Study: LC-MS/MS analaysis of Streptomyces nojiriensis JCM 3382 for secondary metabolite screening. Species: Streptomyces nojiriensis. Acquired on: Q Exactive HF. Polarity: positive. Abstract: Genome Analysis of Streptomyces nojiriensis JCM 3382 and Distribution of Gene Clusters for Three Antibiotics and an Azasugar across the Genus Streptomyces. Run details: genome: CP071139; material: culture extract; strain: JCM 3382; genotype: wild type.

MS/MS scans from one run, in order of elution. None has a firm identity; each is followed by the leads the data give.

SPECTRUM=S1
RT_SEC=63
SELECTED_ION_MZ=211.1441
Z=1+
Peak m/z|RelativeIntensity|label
211.144|100|precursor
86.097|39|C5H12N+ (loss of C6H7NO2)
70.066|21|C4H8N+ (loss of C7H11NO2)
194.001|13|
151.076|11|C9H11O2+ (loss of C2H8N2)
183.149|10|C10H19N2O+ (loss of CO)
163.075|10|
182.045|10|
138.055|10|C7H8NO2+ (loss of C4H11N)
95.086|9|C7H11+ (loss of C4H8N2O2)
107.086|8|C8H11+ (loss of C3H8N2O2)
81.071|8|C6H9+ (loss of C5H10N2O2)
98.061|7|C5H8NO+ (loss of C6H11NO)
135.117|7|C10H15+ (loss of CH4N2O2)
69.071|7|C5H9+ (loss of C6H10N2O2)
164.080|6|
121.101|6|C9H13+ (loss of C2H6N2O2)
83.086|6|C6H11+ (loss of C5H8N2O2)
109.102|5|C8H13+ (loss of C3H6N2O2)
120.081|5|C8H10N+ (loss of C3H9NO2)
93.070|5|C7H9+ (loss of C4H10N2O2)
175.148|4|
Annotation: Tentative composition C11H19N2O2+. Estimated probability 0.86.

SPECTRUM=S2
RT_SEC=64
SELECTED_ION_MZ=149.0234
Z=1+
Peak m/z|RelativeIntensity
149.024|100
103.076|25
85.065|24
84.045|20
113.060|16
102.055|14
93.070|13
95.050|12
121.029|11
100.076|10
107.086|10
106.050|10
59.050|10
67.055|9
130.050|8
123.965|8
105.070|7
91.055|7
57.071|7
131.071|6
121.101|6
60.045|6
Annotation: Tentative composition C8H5O3+.

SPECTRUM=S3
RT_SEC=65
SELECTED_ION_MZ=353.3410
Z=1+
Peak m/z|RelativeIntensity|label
312.326|100|
95.086|64|C7H11+
81.071|56|C6H9+
57.071|51|C4H9+
83.086|47|C6H11+
69.071|47|C5H9+
97.102|43|C7H13+
109.102|43|C8H13+
71.086|39|C5H11+
121.101|30|C9H13+
135.117|30|C10H15+
67.055|29|C5H7+
149.133|23|C11H17+
85.102|21|C6H13+
313.329|21|
123.117|20|C9H15+
107.086|19|C8H11+
111.117|17|C8H15+
162.022|16|
93.070|15|C7H9+
97.065|15|C6H9O+
55.055|15|C4H7+
Annotation: Composition C23H45O2+; not identified further. Estimated probability 1.00.

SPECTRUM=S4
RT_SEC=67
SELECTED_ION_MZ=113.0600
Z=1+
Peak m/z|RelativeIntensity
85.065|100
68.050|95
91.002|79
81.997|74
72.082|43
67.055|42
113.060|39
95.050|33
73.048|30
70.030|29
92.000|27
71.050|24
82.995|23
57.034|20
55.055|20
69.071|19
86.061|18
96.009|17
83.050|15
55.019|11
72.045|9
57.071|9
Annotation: Tentative composition C6H9O2+. Much of the strong signal is not assigned to this ion.

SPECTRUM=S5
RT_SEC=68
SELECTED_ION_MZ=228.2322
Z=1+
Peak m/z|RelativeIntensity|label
228.232|100|precursor
138.055|10|
211.108|9|
88.076|7|C4H10NO+ (loss of C10H20)
86.097|7|C5H12N+ (loss of C9H18O)
109.102|7|C8H13+ (loss of C6H17NO)
181.097|7|
141.102|7|
183.113|6|
95.086|6|C7H11+ (loss of C7H19NO)
69.071|6|C5H9+ (loss of C9H21NO)
83.086|5|C6H11+ (loss of C8H19NO)
70.066|4|C4H8N+ (loss of C10H22O)
57.071|4|C4H9+ (loss of C10H21NO)
102.092|4|C5H12NO+ (loss of C9H18)
84.045|4|
81.071|4|C6H9+ (loss of C8H21NO)
166.050|4|
97.102|4|C7H13+ (loss of C7H17NO)
102.055|3|
175.148|3|
169.098|3|
Annotation: Tentative composition C14H30NO+. Estimated probability 0.68.
Structure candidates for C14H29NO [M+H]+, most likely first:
Tetradecanamide, CCCCCCCCCCCCCC(N)=O: 0.18
none of these: 0.82

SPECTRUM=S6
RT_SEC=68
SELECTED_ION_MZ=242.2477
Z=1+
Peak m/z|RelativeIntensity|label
242.248|100|precursor
102.128|12|C6H16N+ (loss of C9H16O)
197.129|11|
86.097|11|C5H12N+ (loss of C10H20O)
172.087|7|
216.077|6|
88.076|6|C4H10NO+ (loss of C11H22)
69.071|6|C5H9+ (loss of C10H23NO)
84.045|5|
95.086|5|C7H11+ (loss of C8H21NO)
81.071|5|C6H9+ (loss of C9H23NO)
57.071|5|C4H9+ (loss of C11H23NO)
83.086|5|C6H11+ (loss of C9H21NO)
200.082|4|
129.066|4|
200.201|4|C12H26NO+ (loss of C3H6)
137.023|4|
121.102|3|C9H13+ (loss of C6H19NO)
71.086|3|C5H11+ (loss of C10H21NO)
109.102|3|C8H13+ (loss of C7H19NO)
135.117|3|
116.071|3|
Annotation: Tentative composition C15H32NO+. Estimated probability 0.61.

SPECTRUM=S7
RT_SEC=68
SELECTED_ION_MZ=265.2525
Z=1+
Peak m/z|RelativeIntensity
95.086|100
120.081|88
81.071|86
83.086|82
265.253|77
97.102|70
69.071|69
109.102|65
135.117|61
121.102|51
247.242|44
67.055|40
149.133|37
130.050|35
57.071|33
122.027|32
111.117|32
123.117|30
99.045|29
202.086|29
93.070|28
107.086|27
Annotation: Precursor loses H2O to 247.242. Low-mass fragments fit 149.133 C11H17+, 135.117 C10H15+, 123.117 C9H15+, 121.102 C9H13+, 111.117 C8H15+, 109.102 C8H13+, 107.086 C8H11+, 97.102 C7H13+, 95.086 C7H11+, 93.070 C7H9+, 83.086 C6H11+, 81.071 C6H9+. No formula scored well. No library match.

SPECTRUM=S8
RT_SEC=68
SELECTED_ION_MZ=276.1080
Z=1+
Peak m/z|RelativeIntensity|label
138.055|100|C7H8NO2+ (loss of C4H10O5)
126.055|27|C6H8NO2+ (loss of C5H10O5)
144.066|26|C6H10NO3+ (loss of C5H8O4)
130.050|14|C5H8NO3+ (loss of C6H10O4)
168.066|13|C8H10NO3+ (loss of C3H8O4)
84.045|11|C4H6NO+ (loss of C7H12O6)
148.061|8|C5H10NO4+ (loss of C6H8O3)
98.061|8|C5H8NO+ (loss of C6H10O6)
139.059|7|
102.055|7|C4H8NO2+ (loss of C7H10O5)
81.071|7|C6H9+ (loss of C5H9NO7)
95.086|7|C7H11+ (loss of C4H7NO7)
186.076|7|C8H12NO4+ (loss of C3H6O3)
121.102|6|C9H13+ (loss of C2H5NO7)
72.082|6|C4H10N+
114.092|6|C6H12NO+ (loss of C5H6O6)
258.022|5|
116.071|5|C5H10NO2+ (loss of C6H8O5)
135.117|5|C10H15+ (loss of CH3NO7)
93.070|5|C7H9+ (loss of C4H9NO7)
107.086|5|C8H11+ (loss of C3H7NO7)
149.074|4|
Annotation: Likely N-Acetylmuramic Acid, CC(=O)NC1C(O)OC(CO)C(O)C1OC(C)C(=O)O (C11H19NO8, [M+H-H2O]+). Likely class: Organooxygen compounds. Estimated probability 0.71.
Structure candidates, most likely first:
N-Acetylmuramic Acid, CC(=O)NC1C(O)OC(CO)C(O)C1OC(C)C(=O)O as [M+H-H2O]+: 0.71
CC(O)=NC1C2OCC(O2)C(O)C1OC(C)C(=O)O as [M+H]+: 0.13
none of these: 0.16

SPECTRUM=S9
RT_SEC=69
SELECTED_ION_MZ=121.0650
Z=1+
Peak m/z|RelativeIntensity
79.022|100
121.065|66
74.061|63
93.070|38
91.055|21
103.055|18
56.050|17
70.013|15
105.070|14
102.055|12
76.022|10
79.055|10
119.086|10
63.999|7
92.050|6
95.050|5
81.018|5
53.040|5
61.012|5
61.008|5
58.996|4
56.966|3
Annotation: Composition C8H9O+; not identified further.

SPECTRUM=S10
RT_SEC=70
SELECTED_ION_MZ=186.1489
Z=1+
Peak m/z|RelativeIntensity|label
144.066|100|
143.919|83|
140.071|75|
98.061|56|
109.102|53|C8H13+ (loss of C2H7NO2)
186.149|53|precursor
126.055|51|
86.097|46|
81.071|46|C6H9+ (loss of C4H11NO2)
137.096|42|C9H13O+ (loss of CH7NO)
84.045|41|
71.050|41|C4H7O+ (loss of C6H13NO)
67.055|38|C5H7+ (loss of C5H13NO2)
95.086|38|C7H11+ (loss of C3H9NO2)
138.055|37|
107.086|31|C8H11+ (loss of C2H9NO2)
170.118|30|C9H16NO2+ (loss of CH4)
145.917|28|
123.117|27|C9H15+ (loss of CH5NO2)
83.086|25|C6H11+ (loss of C4H9NO2)
69.071|24|C5H9+ (loss of C5H11NO2)
125.096|23|C8H13O+ (loss of C2H7NO)
Annotation: Tentative composition C10H20NO2+. Estimated probability 0.83.

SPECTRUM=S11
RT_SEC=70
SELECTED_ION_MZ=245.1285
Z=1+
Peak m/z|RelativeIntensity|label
130.050|100|
120.081|94|C8H10N+ (loss of C6H7NO2)
70.066|93|C4H8N+ (loss of C10H9NO2)
243.088|89|
113.035|88|C4H5N2O2+ (loss of C10H12)
140.071|86|C7H10NO2+ (loss of C7H7N)
245.129|82|precursor
74.061|52|C3H8NO+ (loss of C11H9NO)
86.097|36|C5H12N+ (loss of C9H5NO2)
188.071|30|C11H10NO2+ (loss of C3H7N)
84.045|26|C4H6NO+ (loss of C10H11NO)
228.012|26|
159.092|25|C10H11N2+ (loss of C4H6O2)
243.251|21|
185.092|21|
98.061|20|C5H8NO+ (loss of C9H9NO)
100.076|19|C5H10NO+ (loss of C9H7NO)
201.103|18|C12H13N2O+ (loss of C2H4O)
217.134|17|C13H17N2O+ (loss of CO)
227.085|16|
181.097|15|C9H13N2O2+ (loss of C5H4)
142.032|15|
Annotation: Tentative composition C14H17N2O2+. Estimated probability 0.68.

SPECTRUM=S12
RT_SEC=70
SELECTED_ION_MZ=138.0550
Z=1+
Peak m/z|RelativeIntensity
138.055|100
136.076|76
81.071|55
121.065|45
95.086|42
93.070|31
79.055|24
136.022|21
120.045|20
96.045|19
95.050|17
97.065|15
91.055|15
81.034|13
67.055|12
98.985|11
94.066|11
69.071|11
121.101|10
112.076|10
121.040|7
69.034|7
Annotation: Tentative composition C7H8NO2+. Much of the strong signal is not assigned to this ion.

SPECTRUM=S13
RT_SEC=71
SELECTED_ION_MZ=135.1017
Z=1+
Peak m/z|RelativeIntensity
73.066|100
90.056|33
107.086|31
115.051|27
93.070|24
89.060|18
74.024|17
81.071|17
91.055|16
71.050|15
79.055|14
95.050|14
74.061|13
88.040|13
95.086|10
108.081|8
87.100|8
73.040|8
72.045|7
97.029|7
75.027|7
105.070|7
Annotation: Ion C6H15O3+, likely [M+H]+ of C6H14O3; structure open.

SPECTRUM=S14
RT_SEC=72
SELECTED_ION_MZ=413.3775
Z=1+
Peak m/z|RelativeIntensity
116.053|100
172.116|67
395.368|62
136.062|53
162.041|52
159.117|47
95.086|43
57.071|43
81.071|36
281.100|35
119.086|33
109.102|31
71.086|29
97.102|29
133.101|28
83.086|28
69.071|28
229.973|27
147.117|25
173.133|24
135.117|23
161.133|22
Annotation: Precursor loses H2O to 395.368. Low-mass fragments fit 173.133 C13H17+, 162.041 C6H4N5O+, 161.133 C12H17+, 159.117 C12H15+, 147.117 C11H15+, 136.062 C5H6N5+, 135.117 C10H15+, 133.101 C10H13+, 119.086 C9H11+, 109.102 C8H13+, 97.102 C7H13+, 95.086 C7H11+, 83.086 C6H11+. No formula scored well. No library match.

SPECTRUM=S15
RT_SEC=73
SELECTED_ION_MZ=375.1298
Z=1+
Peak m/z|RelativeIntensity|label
243.088|100|C12H11N4O2+ (loss of C5H8O4)
375.128|35|precursor
357.118|31|
72.082|30|C4H10N+
130.050|27|C5H8NO3+
97.029|22|C5H5O2+
86.097|19|C5H12N+
285.098|19|C14H13N4O3+ (loss of C3H6O3)
214.071|16|C9H12NO5+ (loss of C8H7N3O)
102.056|15|C4H8NO2+
244.092|14|
257.103|14|
73.029|13|C3H5O2+
148.061|12|C5H10NO4+
256.095|11|
322.275|11|
95.086|11|C7H11+
84.045|11|C4H6NO+
115.039|10|C5H7O3+
97.102|10|C7H13+
85.029|10|C4H5O2+
83.086|10|C6H11+
Annotation: Ion C17H19N4O6+, likely [M+H]+ of C17H18N4O6; structure open. Likely class: Pteridines and derivatives. Estimated probability 0.80.
Structure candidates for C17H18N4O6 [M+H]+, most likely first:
Vitamin B2 aldehyde, Cc1cc2nc3c(=O)[nH]c(=O)nc-3n(CC(O)C(O)C(O)C=O)c2cc1C: 0.20
Cc1cc2nc3c(=O)[nH]c(=O)nc-3n(CC3OC(O)C(O)C3O)c2cc1C: 0.18
none of these: 0.62
